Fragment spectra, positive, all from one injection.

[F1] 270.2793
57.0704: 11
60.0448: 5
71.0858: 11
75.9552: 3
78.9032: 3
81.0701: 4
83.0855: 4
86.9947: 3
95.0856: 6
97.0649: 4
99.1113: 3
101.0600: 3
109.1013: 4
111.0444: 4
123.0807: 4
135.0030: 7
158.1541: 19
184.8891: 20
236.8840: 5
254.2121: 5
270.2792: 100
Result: Tentative composition C17H36NO+. Confidence 0.74. Retention 6.6 min.
Peaks: m/z 57.0704 C4H9+; m/z 60.0448 C2H6NO+; m/z 71.0858 C5H11+; m/z 81.0701 C6H9+; m/z 83.0855 C6H11+; m/z 95.0856 C7H11+; m/z 97.0649 C6H9O+; m/z 109.1013 C8H13+; m/z 158.1541 C9H20NO+; m/z 270.2792 C17H36NO+ (precursor)

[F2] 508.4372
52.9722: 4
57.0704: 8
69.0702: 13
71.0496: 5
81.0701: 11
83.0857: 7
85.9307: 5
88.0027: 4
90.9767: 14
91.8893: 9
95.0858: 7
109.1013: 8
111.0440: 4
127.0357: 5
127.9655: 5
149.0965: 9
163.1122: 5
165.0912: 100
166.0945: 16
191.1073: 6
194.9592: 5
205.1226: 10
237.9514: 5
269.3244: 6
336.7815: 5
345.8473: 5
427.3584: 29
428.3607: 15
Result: Ion C31H58NO4+, likely [M+NH4]+ of C31H54O4; structure open. Class: Prenol lipids. This scan alone may not settle the call. Confidence 0.75. Retention 6.8 min.
Peaks: m/z 57.0704 C4H9+; m/z 69.0702 C5H9+; m/z 71.0496 C4H7O+; m/z 81.0701 C6H9+; m/z 83.0857 C6H11+; m/z 95.0858 C7H11+; m/z 109.1013 C8H13+; m/z 111.0440 C6H7O2+; m/z 149.0965 C10H13O+; m/z 163.1122 C11H15O+; m/z 165.0912 C10H13O2+; m/z 191.1073 C12H15O2+; m/z 205.1226 C13H17O2+; m/z 427.3584 C29H47O2+ (loss of C2H11NO2)

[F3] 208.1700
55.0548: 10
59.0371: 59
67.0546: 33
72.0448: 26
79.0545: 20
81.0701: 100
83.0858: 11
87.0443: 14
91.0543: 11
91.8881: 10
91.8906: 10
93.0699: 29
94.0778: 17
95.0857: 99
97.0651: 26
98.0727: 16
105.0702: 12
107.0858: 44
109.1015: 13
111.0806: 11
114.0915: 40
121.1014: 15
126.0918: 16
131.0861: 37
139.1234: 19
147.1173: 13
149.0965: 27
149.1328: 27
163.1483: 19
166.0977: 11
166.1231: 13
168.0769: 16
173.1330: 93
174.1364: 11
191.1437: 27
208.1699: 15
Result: Tentatively the lipid FA 13:3 amide (C13H21NO, [M+H]+). Confidence 0.54. Retention 6.9 min.
Peaks: m/z 55.0548 C4H7+; m/z 67.0546 C5H7+; m/z 72.0448 C3H6NO+; m/z 79.0545 C6H7+; m/z 81.0701 C6H9+; m/z 83.0858 C6H11+; m/z 91.0543 C7H7+; m/z 93.0699 C7H9+; m/z 95.0857 C7H11+; m/z 97.0651 C6H9O+; m/z 105.0702 C8H9+; m/z 107.0858 C8H11+; m/z 109.1015 C8H13+ (loss of C5H9NO); m/z 111.0806 C7H11O+ (loss of C6H11N); m/z 114.0915 C6H12NO+ (loss of C7H10); m/z 121.1014 C9H13+ (loss of C4H9NO); m/z 126.0918 C7H12NO+ (loss of C6H10); m/z 131.0861 C10H11+ (loss of C3H11NO); m/z 147.1173 C11H15+ (loss of C2H7NO); m/z 149.0965 C10H13O+ (loss of C3H9N); m/z 149.1328 C11H17+ (loss of C2H5NO); m/z 163.1483 C12H19+ (loss of CH3NO); m/z 166.1231 C10H16NO+ (loss of C3H6); m/z 173.1330 C13H17+ (loss of H2O + NH3); m/z 191.1437 C13H19O+ (loss of NH3); m/z 208.1699 C13H22NO+ (precursor)

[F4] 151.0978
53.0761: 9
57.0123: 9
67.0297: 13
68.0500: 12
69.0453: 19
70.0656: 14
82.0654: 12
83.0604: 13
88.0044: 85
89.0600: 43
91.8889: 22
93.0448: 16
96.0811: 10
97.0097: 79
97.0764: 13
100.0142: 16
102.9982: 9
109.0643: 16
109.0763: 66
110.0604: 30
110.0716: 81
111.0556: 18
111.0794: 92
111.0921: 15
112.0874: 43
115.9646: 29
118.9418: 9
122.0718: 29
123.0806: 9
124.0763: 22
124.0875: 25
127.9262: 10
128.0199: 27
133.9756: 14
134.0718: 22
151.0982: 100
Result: The ion is C7H11N4+. This scan alone may not settle the call. Confidence 0.94. Retention 6.8 min.
Peaks: m/z 67.0297 C3H3N2+ (loss of C4H8N2); m/z 68.0500 C4H6N+ (loss of C3H5N3); m/z 69.0453 C3H5N2+ (loss of C4H6N2); m/z 70.0656 C4H8N+ (loss of C3H3N3); m/z 82.0654 C5H8N+ (loss of C2H3N3); m/z 83.0604 C4H7N2+ (loss of C3H4N2); m/z 93.0448 C5H5N2+ (loss of C2H6N2); m/z 96.0811 C6H10N+ (loss of CHN3); m/z 97.0764 C5H9N2+ (loss of C2H2N2); m/z 109.0643 C5H7N3+•; m/z 109.0763 C6H9N2+ (loss of CH2N2); m/z 110.0716 C5H8N3+ (loss of C2H3N); m/z 111.0921 C6H11N2+ (loss of CN2); m/z 112.0874 C5H10N3+ (loss of C2HN); m/z 122.0718 C6H8N3+ (loss of CH3N); m/z 124.0875 C6H10N3+ (loss of HCN); m/z 134.0718 C7H8N3+ (loss of NH3); m/z 151.0982 C7H11N4+ (precursor)

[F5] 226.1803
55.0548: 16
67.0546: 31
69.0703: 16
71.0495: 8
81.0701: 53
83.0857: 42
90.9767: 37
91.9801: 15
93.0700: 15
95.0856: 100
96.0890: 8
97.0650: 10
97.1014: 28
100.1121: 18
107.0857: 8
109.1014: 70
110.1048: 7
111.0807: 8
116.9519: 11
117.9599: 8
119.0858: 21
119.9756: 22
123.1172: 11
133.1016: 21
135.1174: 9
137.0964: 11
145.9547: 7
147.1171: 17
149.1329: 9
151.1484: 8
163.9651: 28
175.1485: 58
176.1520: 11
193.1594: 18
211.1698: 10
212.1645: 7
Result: Tentative composition C13H24NO2+. Confidence 0.85. Retention 6.8 min.
Peaks: m/z 55.0548 C4H7+; m/z 67.0546 C5H7+; m/z 69.0703 C5H9+; m/z 71.0495 C4H7O+; m/z 81.0701 C6H9+; m/z 83.0857 C6H11+; m/z 93.0700 C7H9+; m/z 95.0856 C7H11+; m/z 97.0650 C6H9O+; m/z 97.1014 C7H13+; m/z 100.1121 C6H14N+; m/z 107.0857 C8H11+; m/z 109.1014 C8H13+; m/z 111.0807 C7H11O+; m/z 119.0858 C9H11+; m/z 123.1172 C9H15+; m/z 133.1016 C10H13+ (loss of C3H11NO2); m/z 135.1174 C10H15+ (loss of C3H9NO2); m/z 137.0964 C9H13O+ (loss of C4H11NO); m/z 147.1171 C11H15+ (loss of C2H9NO2); m/z 149.1329 C11H17+ (loss of C2H7NO2); m/z 151.1484 C11H19+ (loss of C2H5NO2); m/z 212.1645 C12H22NO2+ (loss of CH2)

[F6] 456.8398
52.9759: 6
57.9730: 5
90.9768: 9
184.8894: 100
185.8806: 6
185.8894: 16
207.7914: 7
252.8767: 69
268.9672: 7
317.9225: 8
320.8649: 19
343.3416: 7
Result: Likely inorganic or metal-containing ion. Confidence 0.80. Retention 6.8 min.

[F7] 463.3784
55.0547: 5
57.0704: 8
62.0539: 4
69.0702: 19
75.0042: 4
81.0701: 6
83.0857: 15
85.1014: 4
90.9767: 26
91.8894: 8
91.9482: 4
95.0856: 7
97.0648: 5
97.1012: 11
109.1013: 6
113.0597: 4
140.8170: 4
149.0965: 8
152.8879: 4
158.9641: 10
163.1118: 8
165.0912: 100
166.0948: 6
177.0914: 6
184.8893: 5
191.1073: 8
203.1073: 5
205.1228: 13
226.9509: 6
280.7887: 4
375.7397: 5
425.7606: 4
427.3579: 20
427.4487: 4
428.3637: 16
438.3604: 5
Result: [M+H]+ of C29H50O4; a weak lead is Cc1c(C)c2c(c(C)c1O)CCC(C)(CCCC(C)CCCC(C)(O)CCCC(C)(C)O)O2 or something close to it. Class: Prenol lipids. Confidence 0.52. Retention 6.8 min.
Chance of each structure for C29H50O4 [M+H]+: Cc1c(C)c2c(c(C)c1O)CCC(C)(CCCC(C)CCCC(C)(O)CCCC(C)(C)O)O2: 39%; Cc1c(C)c2c(c(C)c1O)CCC(C)(CCCC(C)CC(O)CC(C)CCCC(C)(C)O)O2: 6%; something else: 55%
Peaks: m/z 55.0547 C4H7+; m/z 57.0704 C4H9+; m/z 69.0702 C5H9+; m/z 81.0701 C6H9+; m/z 83.0857 C6H11+; m/z 85.1014 C6H13+; m/z 95.0856 C7H11+; m/z 97.0648 C6H9O+; m/z 97.1012 C7H13+; m/z 109.1013 C8H13+; m/z 113.0597 C6H9O2+; m/z 149.0965 C10H13O+; m/z 163.1118 C11H15O+; m/z 165.0912 C10H13O2+; m/z 177.0914 C11H13O2+; m/z 191.1073 C12H15O2+; m/z 203.1073 C13H15O2+; m/z 205.1228 C13H17O2+; m/z 427.3579 C29H47O2+ (loss of 2 H2O)

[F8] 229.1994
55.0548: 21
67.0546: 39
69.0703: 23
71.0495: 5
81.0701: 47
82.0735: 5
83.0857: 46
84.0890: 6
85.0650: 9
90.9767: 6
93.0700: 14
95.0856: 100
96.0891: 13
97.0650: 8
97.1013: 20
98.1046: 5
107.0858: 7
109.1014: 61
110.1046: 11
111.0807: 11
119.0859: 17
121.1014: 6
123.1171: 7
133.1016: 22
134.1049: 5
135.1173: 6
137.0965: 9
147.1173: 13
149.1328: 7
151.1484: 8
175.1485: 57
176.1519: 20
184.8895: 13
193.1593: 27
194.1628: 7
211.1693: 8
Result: The ion is C13H26NO2+. The selected precursor is its M+1 isotope peak. Confidence 0.98. Retention 6.9 min.

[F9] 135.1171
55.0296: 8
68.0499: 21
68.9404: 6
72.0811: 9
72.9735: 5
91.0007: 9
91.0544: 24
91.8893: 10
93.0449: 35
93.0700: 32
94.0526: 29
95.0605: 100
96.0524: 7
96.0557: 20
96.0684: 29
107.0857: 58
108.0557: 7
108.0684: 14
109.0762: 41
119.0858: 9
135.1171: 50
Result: The ion is C10H15+. This scan alone may not settle the call. Retention 6.8 min.

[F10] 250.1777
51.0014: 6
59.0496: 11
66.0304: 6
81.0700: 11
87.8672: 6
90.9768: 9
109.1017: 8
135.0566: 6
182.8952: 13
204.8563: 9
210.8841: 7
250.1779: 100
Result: The ion is C13H25NNaO2+. Another ion of the same compound would help confirm this. Retention 6.7 min.

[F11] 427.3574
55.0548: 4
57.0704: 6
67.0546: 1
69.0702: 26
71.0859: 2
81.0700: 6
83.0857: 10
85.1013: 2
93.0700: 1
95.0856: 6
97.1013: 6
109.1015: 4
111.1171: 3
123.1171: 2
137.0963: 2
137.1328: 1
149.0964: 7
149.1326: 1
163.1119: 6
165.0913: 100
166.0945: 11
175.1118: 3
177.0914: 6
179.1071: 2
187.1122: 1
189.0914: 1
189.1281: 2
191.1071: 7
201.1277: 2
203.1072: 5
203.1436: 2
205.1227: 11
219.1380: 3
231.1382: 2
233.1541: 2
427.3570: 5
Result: Ion C29H47O2+, likely [M+H]+ of C29H46O2; structure open. Class: Prenol lipids. Confidence 0.84. Retention 6.8 min.
Chance of each structure for C29H46O2 [M+H]+: CC(C)=CCCC(C)=CCCC(C)CCCC1(C)CCc2c(C)c(O)c(C)c(C)c2O1: 49%; something else: 51%
Peaks: m/z 57.0704 C4H9+; m/z 69.0702 C5H9+; m/z 81.0700 C6H9+; m/z 83.0857 C6H11+; m/z 95.0856 C7H11+; m/z 97.1013 C7H13+; m/z 109.1015 C8H13+; m/z 149.0964 C10H13O+; m/z 163.1119 C11H15O+; m/z 165.0913 C10H13O2+; m/z 177.0914 C11H13O2+; m/z 191.1071 C12H15O2+; m/z 203.1072 C13H15O2+; m/z 205.1227 C13H17O2+; m/z 427.3570 C29H47O2+ (precursor)

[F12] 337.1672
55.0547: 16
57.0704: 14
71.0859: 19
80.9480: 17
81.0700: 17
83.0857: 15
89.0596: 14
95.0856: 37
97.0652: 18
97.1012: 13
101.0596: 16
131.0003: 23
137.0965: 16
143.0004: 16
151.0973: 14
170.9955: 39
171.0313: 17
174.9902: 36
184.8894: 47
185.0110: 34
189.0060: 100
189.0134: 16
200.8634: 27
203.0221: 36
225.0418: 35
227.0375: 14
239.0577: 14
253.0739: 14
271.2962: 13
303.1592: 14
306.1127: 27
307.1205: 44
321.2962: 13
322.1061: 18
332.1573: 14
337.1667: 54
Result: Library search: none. No formula scored well. Low-mass fragments fit 137.0965 C9H13O+, 101.0596 C5H9O2+, 97.1012 C7H13+, 97.0652 C6H9O+, 95.0856 C7H11+, 89.0596 C4H9O2+, 83.0857 C6H11+, 81.0700 C6H9+, 71.0859 C5H11+, 57.0704 C4H9+, 55.0547 C4H7+. Retention 6.7 min.

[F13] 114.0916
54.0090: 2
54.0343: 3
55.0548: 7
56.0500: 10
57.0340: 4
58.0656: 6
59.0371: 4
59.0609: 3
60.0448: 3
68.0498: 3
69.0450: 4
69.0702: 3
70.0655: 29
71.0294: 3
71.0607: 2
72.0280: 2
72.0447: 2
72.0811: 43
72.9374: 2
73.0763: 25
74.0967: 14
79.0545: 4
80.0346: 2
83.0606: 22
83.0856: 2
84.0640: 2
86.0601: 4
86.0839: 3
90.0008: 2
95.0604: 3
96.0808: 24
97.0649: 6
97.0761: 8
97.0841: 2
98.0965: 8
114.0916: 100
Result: Ion C6H12NO+, likely [M+H]+ of C6H11NO; structure open. Confidence 0.76. Retention 6.7 min.
Peaks: m/z 54.0343 C3H4N+ (loss of C3H8O); m/z 55.0548 C4H7+ (loss of C2H5NO); m/z 56.0500 C3H6N+ (loss of C3H6O); m/z 57.0340 C3H5O+ (loss of C3H7N); m/z 58.0656 C3H8N+ (loss of C3H4O); m/z 60.0448 C2H6NO+ (loss of C4H6); m/z 68.0498 C4H6N+ (loss of C2H6O); m/z 69.0702 C5H9+ (loss of CH3NO); m/z 70.0655 C4H8N+ (loss of C2H4O); m/z 72.0811 C4H10N+ (loss of C2H2O); m/z 79.0545 C6H7+ (loss of H2O + NH3); m/z 86.0601 C4H8NO+ (loss of C2H4); m/z 96.0808 C6H10N+ (loss of H2O); m/z 97.0649 C6H9O+ (loss of NH3); m/z 114.0916 C6H12NO+ (precursor)

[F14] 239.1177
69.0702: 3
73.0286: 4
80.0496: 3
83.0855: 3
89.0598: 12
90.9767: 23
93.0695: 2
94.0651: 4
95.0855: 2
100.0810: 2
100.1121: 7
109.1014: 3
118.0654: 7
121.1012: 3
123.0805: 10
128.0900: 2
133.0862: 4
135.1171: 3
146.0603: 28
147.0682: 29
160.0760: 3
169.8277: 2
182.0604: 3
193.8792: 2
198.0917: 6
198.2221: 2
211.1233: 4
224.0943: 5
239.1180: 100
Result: Tentative composition C15H15N2O+. The call may need more than this one scan. Confidence 0.79. Retention 6.8 min.
Peaks: m/z 69.0702 C5H9+; m/z 80.0496 C5H6N+; m/z 93.0695 C7H9+; m/z 94.0651 C6H8N+; m/z 95.0855 C7H11+; m/z 118.0654 C8H8N+; m/z 123.0805 C8H11O+; m/z 146.0603 C9H8NO+ (loss of C6H7N); m/z 147.0682 C9H9NO+•; m/z 160.0760 C10H10NO+ (loss of C5H5N); m/z 182.0604 C12H8NO+ (loss of C3H7N); m/z 198.0917 C13H12NO+ (loss of C2H3N); m/z 211.1233 C14H15N2+ (loss of CO); m/z 224.0943 C14H12N2O+•; m/z 239.1180 C15H15N2O+ (precursor)

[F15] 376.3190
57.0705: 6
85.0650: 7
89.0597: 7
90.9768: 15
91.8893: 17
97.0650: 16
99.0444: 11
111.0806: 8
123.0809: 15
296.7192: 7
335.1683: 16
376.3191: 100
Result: Tentative composition C22H43NNaO2+. Another ion of the same compound would help confirm this. Confidence 0.87. Retention 6.7 min.
Peaks: m/z 57.0705 C4H9+; m/z 85.0650 C5H9O+; m/z 97.0650 C6H9O+; m/z 99.0444 C5H7O2+; m/z 111.0806 C7H11O+; m/z 123.0809 C8H11O+; m/z 376.3191 C22H43NNaO2+ (precursor)

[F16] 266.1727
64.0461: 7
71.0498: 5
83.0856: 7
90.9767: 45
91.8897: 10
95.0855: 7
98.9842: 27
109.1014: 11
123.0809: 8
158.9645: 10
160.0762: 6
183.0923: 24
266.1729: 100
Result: The ion is C13H25NNaO3+. Another ion of the same compound would help confirm this. Retention 6.7 min.

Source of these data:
Organism: Homo sapiens
Mass spectrometer: Q Exactive
Study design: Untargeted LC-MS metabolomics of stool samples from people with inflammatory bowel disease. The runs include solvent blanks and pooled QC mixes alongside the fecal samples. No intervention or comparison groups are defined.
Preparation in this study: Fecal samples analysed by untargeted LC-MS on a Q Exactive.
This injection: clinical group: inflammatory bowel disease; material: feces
Title: IBD Stool Samples Metabolomics
